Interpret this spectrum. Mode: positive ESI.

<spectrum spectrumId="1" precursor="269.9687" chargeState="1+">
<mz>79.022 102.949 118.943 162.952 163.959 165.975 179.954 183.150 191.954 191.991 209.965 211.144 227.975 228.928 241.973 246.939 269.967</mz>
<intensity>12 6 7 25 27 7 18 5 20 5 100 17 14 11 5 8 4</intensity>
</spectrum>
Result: Reads as inorganic or metal-containing ion. Retention time: 70 s.

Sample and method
MS platform: Q Exactive
Run details: run type: standard; treatment: no iron added; material: siderophore standard mixture
Data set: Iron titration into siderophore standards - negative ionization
Keywords: siderophore, negative ionization mode, iron-binding, metal-binding
